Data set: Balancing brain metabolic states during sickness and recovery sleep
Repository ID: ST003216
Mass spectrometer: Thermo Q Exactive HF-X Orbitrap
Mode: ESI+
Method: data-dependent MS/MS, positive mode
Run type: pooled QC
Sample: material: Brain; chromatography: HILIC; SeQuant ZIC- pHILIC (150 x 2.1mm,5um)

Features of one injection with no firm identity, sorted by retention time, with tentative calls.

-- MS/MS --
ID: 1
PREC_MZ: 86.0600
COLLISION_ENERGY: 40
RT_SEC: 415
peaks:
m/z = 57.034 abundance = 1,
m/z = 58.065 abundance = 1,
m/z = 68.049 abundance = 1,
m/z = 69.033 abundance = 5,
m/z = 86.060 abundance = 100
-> [M+H]+ of C4H7NO; a weak lead is 2-Pyrrolidinone, OC1=NCCC1 or something close to it.
Possible structures (probability): 2-Pyrrolidinone, OC1=NCCC1 as [M+H]+ (33%) | gamma-Aminobutyric acid, NCCCC(=O)O as [M+H-H2O]+ (5%) | other (62%)
Peak assignments: 86.060 precursor | 69.033 C4H5O+ | 68.049 C4H6N+ | 58.065 C3H8N+ | 57.034 C3H5O+

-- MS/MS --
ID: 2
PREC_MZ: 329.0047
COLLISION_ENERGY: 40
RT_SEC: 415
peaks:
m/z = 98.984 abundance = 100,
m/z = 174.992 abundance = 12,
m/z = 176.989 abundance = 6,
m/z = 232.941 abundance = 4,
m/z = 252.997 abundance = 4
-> The ion is C9H19Cl3O4P+. Class: Organic phosphoric acids and derivatives. The selected precursor is its M+2 isotope peak.

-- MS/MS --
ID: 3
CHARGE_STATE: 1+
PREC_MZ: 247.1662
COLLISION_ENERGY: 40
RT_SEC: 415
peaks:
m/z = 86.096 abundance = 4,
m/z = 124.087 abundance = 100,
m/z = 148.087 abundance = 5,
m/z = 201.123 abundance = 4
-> Best ion formula, uncertain: C12H19N6+.
Peak assignments: 148.087 C8H10N3+ | 124.087 C6H10N3+ | 86.096 C5H12N+

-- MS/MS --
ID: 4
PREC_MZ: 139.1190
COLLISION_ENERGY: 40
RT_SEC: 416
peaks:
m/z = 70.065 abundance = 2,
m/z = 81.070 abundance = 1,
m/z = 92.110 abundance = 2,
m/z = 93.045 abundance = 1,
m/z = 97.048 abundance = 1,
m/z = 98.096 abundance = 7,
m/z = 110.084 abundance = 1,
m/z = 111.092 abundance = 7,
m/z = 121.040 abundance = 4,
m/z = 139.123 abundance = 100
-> No confident formula. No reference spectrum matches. The spectrum may be mixed.

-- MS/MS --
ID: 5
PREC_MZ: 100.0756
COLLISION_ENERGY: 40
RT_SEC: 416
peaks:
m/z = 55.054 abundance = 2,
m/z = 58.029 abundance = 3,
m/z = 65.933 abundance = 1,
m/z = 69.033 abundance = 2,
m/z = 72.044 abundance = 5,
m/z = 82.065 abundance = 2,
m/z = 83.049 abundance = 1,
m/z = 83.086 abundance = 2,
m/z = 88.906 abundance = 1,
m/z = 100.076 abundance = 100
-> C5H10NO+; most likely C5H9NO as [M+H]+. No structure assigned.
Peak assignments: 100.076 precursor | 83.049 C5H7O+ | 82.065 C5H8N+ | 72.044 C3H6NO+ | 69.033 C4H5O+ | 58.029 C2H4NO+ | 55.054 C4H7+

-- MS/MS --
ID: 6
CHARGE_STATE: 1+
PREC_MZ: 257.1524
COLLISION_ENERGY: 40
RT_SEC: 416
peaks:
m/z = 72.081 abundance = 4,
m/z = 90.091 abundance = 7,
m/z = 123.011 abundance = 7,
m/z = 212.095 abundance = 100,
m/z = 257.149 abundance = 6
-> Losses from the precursor: C2H7N to 212.095. Low-mass fragments fit 90.091 C4H12NO+. No confident formula. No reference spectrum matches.

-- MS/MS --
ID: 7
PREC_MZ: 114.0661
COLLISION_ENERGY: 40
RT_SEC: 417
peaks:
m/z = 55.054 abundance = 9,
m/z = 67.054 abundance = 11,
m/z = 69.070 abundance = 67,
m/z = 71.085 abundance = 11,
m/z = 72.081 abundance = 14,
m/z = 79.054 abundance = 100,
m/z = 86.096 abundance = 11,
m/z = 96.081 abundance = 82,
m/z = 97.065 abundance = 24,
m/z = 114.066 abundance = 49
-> Best ion formula, uncertain: C4H8N3O+. The spectrum may be mixed.

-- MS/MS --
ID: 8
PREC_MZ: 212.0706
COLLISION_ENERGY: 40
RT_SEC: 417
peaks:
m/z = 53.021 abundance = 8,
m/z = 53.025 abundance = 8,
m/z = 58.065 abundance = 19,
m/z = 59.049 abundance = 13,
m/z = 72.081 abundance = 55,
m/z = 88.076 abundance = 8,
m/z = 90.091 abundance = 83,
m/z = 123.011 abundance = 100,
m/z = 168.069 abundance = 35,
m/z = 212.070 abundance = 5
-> Low-mass fragments fit 90.091 C4H12NO+, 88.076 C4H10NO+, 72.081 C4H10N+, 59.049 C3H7O+, 58.065 C3H8N+. No confident formula. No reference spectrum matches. The spectrum may be mixed.

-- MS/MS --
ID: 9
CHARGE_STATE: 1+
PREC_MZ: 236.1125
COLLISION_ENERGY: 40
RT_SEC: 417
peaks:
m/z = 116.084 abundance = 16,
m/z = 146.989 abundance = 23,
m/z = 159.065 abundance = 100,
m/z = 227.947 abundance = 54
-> [M+NH4]+ of C9H14O6; a weak lead is triacetin, CC(=O)OCC(COC(C)=O)OC(C)=O or something close to it.
Possible structures for C9H14O6 [M+NH4]+ (probability): triacetin, CC(=O)OCC(COC(C)=O)OC(C)=O (41%) | other (59%)
Peak assignments: 159.065 C7H11O4+

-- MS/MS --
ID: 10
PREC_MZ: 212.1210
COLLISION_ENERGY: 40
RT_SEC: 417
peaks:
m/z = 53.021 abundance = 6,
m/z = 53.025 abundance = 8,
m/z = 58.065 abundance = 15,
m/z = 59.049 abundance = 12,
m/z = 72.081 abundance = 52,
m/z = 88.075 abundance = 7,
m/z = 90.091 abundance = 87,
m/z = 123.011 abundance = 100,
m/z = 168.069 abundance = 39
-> Low-mass fragments fit 72.081 C4H10N+, 58.065 C3H8N+. No confident formula. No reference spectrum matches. The spectrum may be mixed.

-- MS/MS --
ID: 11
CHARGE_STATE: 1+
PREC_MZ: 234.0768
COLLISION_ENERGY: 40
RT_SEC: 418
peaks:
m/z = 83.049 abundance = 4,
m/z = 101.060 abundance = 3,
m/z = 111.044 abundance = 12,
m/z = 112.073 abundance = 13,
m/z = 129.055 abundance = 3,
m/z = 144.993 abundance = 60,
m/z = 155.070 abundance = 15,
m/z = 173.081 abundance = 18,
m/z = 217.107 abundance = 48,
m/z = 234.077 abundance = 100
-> C7H17NNaO4S+; most likely C7H17NO4S as [M+Na]+. No structure assigned. Class: Organic sulfonic acids and derivatives.
Possible structures for C7H17NO4S [M+Na]+ (probability): C[N+](C)(CCO)CCCS(=O)(=O)[O-] (35%) | other (65%)
Peak assignments: 234.077 precursor | 144.993 C3H6NaO3S+ | 129.055 C6H9O3+ | 112.073 C4H11NNaO+ | 111.044 C6H7O2+ | 101.060 C5H9O2+ | 83.049 C5H7O+

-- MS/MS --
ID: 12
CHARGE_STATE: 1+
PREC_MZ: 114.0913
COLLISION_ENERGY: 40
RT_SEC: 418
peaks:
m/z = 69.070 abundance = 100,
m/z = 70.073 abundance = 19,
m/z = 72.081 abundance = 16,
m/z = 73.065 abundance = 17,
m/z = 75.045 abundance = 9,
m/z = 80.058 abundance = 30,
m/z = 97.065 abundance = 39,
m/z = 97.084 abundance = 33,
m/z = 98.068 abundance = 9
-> C6H12NO+; most likely C6H11NO as [M+H]+. No structure assigned.
Peak assignments: 97.065 C6H9O+ | 73.065 C4H9O+ | 72.081 C4H10N+ | 69.070 C5H9+

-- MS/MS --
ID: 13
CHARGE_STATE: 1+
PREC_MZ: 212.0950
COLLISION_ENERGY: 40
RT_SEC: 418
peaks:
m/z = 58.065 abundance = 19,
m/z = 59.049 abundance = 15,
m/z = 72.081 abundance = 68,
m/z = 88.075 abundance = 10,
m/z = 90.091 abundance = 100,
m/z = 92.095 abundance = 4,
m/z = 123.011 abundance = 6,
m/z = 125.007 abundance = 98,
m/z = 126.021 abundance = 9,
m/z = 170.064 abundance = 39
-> C7H18NO4S+; most likely C7H17NO4S as [M+H]+. No structure assigned. Class: Organic sulfonic acids and derivatives.
Possible structures for C7H17NO4S [M+H]+ (probability): C[N+](C)(CCO)CCCS(=O)(=O)[O-] (34%) | CCN(CCO)CCCS(=O)(=O)O (in silico) (4%) | other (62%)
Peak assignments: 126.021 C2H8NO3S+ | 123.011 C3H7O3S+ | 90.091 C4H12NO+ | 88.075 C4H10NO+ | 72.081 C4H10N+ | 59.049 C3H7O+ | 58.065 C3H8N+

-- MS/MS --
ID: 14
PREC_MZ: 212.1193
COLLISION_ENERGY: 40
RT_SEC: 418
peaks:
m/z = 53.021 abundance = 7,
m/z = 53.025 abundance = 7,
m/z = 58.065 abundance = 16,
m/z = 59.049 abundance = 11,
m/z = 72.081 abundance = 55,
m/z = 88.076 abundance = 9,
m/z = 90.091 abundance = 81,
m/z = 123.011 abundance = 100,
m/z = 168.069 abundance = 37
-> Low-mass fragments fit 72.081 C4H10N+, 58.065 C3H8N+. No confident formula. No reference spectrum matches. The spectrum may be mixed.

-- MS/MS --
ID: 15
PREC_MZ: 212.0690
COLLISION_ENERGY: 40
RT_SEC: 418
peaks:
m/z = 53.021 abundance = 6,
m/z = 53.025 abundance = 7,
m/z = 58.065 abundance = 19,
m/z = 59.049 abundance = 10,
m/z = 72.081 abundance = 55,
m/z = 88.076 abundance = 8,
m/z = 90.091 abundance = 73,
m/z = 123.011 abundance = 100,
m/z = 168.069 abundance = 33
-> Low-mass fragments fit 90.091 C4H12NO+, 88.076 C4H10NO+, 72.081 C4H10N+, 59.049 C3H7O+, 58.065 C3H8N+. No confident formula. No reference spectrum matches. The spectrum may be mixed.

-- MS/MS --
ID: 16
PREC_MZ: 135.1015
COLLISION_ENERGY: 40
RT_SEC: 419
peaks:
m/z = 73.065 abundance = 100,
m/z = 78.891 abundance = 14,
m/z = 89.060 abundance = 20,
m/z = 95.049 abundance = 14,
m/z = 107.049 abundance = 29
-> C6H15O3+; most likely C6H14O3 as [M+H]+. No structure assigned. Class: Organooxygen compounds.
Possible structures for C6H14O3 [M+H]+ (probability): 2-(2-Ethoxyethoxy)ethanol, CCOCCOCCO (49%) | other (51%)
Peak assignments: 89.060 C4H9O2+ | 73.065 C4H9O+

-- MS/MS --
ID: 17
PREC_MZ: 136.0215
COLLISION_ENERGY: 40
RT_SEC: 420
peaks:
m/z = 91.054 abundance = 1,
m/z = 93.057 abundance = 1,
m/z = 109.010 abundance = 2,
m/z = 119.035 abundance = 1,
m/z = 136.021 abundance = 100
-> The ion is C7H6NS+.

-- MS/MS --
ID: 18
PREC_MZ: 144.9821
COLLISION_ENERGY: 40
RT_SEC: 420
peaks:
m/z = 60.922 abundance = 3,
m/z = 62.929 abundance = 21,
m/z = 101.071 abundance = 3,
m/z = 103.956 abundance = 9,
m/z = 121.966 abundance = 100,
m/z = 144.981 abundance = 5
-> Reads as inorganic or metal-containing ion.

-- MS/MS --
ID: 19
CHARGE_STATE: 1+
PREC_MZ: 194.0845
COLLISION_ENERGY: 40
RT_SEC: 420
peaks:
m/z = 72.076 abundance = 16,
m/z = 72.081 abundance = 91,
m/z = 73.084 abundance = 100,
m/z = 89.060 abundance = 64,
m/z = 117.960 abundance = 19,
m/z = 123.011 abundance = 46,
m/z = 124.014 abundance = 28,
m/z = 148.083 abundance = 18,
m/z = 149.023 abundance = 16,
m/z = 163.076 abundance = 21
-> Best ion formula, uncertain: C7H16NO3S+. Some main peaks are unassigned, so the spectrum may be mixed.

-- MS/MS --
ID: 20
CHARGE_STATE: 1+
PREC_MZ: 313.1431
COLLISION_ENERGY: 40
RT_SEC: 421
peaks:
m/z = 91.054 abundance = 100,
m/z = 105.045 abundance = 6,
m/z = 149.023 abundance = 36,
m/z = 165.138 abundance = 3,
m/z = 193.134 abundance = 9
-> Low-mass fragments fit 105.045 C6H5N2+, 91.054 C7H7+. No confident formula. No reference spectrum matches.

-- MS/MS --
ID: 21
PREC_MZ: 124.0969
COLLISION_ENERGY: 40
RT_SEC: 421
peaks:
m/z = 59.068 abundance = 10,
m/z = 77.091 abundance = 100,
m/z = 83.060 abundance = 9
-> Best ion formula, uncertain: C4H14NO3+. This ion alone may not settle the call. The spectrum may be mixed.

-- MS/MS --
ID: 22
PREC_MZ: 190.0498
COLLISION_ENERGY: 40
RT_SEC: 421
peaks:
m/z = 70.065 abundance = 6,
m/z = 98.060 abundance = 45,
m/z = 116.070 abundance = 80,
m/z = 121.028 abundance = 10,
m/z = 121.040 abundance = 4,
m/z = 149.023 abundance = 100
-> Best ion formula, uncertain: C10H8NO3+. The spectrum may be mixed.

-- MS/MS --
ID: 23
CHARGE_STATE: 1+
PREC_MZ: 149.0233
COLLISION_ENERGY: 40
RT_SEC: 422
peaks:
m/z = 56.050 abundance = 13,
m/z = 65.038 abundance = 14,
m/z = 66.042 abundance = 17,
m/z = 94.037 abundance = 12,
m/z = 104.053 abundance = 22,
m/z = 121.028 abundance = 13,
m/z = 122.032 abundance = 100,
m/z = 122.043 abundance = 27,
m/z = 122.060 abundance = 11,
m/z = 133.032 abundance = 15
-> Best ion formula, uncertain: C8H5O3+. Some main peaks are unassigned, so the spectrum may be mixed.

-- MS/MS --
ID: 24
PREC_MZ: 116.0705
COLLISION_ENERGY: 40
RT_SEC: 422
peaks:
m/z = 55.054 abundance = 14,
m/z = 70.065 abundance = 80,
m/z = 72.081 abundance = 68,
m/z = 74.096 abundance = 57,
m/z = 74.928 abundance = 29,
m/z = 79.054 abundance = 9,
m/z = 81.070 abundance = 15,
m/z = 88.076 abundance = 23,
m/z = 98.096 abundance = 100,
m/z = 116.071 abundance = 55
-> C5H10NO2+; most likely C5H9NO2 as [M+H]+. No structure assigned. The spectrum may be mixed.

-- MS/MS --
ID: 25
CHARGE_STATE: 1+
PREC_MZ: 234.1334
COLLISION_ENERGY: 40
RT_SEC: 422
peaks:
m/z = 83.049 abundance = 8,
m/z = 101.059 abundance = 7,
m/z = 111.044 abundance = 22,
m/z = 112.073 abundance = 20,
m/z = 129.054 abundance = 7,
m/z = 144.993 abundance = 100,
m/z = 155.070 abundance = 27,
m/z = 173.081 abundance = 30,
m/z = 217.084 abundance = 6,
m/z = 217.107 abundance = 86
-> The ion is C10H20NO5+. The spectrum may be mixed.
Peak assignments: 217.107 C10H17O5+ | 173.081 C8H13O4+ | 155.070 C8H11O3+ | 129.054 C6H9O3+ | 111.044 C6H7O2+ | 101.059 C5H9O2+ | 83.049 C5H7O+

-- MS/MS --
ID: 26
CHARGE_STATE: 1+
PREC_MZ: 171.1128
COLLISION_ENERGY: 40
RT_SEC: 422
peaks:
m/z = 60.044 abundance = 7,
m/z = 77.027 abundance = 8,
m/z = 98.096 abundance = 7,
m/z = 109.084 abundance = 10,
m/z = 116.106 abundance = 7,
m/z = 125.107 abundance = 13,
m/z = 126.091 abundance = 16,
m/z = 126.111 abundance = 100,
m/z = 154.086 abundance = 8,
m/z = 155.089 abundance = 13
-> C8H15N2O2+; most likely C8H14N2O2 as [M+H]+. No structure assigned. Some main peaks are unassigned, so the spectrum may be mixed.

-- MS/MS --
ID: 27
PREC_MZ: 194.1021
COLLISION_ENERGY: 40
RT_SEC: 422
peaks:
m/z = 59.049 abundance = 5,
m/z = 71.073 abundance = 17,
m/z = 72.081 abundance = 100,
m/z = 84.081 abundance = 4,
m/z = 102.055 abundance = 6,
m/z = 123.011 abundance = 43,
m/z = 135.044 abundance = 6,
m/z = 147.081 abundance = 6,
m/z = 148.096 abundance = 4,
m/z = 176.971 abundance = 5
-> [M+H]+ of C7H15NO5; a weak lead is CC(NCC(O)C(O)CO)C(=O)O or something close to it. Class: Carboxylic acids and derivatives. The spectrum may be mixed.
Possible structures for C7H15NO5 [M+H]+ (probability): CC(NCC(O)C(O)CO)C(=O)O (44%) | CC(O)C(NC(C)C(O)O)C(=O)O (10%) | other (46%)
Peak assignments: 102.055 C4H8NO2+ | 72.081 C4H10N+ | 59.049 C3H7O+

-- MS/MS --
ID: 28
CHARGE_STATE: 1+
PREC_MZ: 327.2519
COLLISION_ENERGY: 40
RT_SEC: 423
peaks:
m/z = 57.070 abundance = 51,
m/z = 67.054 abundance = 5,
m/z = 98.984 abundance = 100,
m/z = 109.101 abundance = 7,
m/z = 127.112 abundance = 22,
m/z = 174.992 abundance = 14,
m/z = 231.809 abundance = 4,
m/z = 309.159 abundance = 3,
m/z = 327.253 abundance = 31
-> The ion is C19H35O4+. Possibly formed in the source. Some main peaks are unassigned, so the spectrum may be mixed. The spectrum may be mixed.

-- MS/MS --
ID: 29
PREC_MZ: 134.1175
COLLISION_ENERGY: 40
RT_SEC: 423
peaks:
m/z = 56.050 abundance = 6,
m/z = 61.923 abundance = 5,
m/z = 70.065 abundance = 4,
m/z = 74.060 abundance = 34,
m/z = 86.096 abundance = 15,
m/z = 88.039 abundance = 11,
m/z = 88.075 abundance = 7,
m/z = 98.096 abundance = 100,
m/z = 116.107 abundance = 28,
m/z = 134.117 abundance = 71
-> [M+H]+ of C6H15NO2, probably Diisopropanolamine, CC(O)CNCC(C)O. Class: Organooxygen compounds.
Possible structures for C6H15NO2 [M+H]+ (probability): Diisopropanolamine, CC(O)CNCC(C)O (85%) | other (15%)
Peak assignments: 134.117 precursor | 116.107 C6H14NO+ | 98.096 C6H12N+ | 88.075 C4H10NO+ | 86.096 C5H12N+ | 74.060 C3H8NO+ | 70.065 C4H8N+ | 56.050 C3H6N+

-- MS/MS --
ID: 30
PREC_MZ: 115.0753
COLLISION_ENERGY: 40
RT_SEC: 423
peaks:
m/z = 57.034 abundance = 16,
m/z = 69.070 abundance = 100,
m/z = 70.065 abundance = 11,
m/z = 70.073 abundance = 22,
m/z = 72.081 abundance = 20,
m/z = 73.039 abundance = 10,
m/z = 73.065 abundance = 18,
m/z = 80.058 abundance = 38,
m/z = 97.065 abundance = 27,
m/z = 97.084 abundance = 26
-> Losses from the precursor: CH2O2 to 69.070. Low-mass fragments fit 97.065 C6H9O+, 73.065 C4H9O+, 73.039 C2H5N2O+, 70.065 C4H8N+, 69.070 C5H9+, 57.034 C3H5O+. No confident formula. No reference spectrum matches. The spectrum may be mixed.

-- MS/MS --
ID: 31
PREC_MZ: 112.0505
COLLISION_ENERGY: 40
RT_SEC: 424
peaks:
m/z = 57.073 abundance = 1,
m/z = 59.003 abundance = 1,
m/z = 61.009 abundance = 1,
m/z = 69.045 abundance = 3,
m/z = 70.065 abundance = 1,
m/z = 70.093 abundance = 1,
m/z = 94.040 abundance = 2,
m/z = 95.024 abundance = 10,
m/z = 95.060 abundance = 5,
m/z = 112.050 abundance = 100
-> [M+H]+ of C4H5N3O; a weak lead is Cytosine, N=c1ccnc(O)[nH]1 or something close to it. Class: Diazines.
Possible structures for C4H5N3O [M+H]+ (probability): Cytosine, N=c1ccnc(O)[nH]1 (37%) | other (63%)
Peak assignments: 112.050 precursor | 95.024 C4H3N2O+ | 94.040 C4H4N3+ | 69.045 C3H5N2+

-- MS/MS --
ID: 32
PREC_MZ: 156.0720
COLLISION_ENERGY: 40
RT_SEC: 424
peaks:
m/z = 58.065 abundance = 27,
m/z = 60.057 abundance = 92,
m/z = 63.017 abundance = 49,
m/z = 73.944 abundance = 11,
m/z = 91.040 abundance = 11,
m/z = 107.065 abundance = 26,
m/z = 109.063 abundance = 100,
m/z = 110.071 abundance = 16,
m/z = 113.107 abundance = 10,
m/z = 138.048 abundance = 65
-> No confident formula. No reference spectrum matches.

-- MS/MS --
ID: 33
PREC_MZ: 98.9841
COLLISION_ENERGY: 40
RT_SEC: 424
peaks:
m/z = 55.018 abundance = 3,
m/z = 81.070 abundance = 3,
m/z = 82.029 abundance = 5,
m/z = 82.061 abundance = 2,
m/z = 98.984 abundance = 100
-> Best ion formula, uncertain: H4O4P+. Possibly formed in the source.

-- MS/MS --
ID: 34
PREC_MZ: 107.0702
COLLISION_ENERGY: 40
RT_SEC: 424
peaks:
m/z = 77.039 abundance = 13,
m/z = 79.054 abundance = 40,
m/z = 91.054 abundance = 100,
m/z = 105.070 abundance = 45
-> C4H11O3+; most likely C4H10O3 as [M+H]+. No structure assigned. Some main peaks are unassigned, so the spectrum may be mixed.
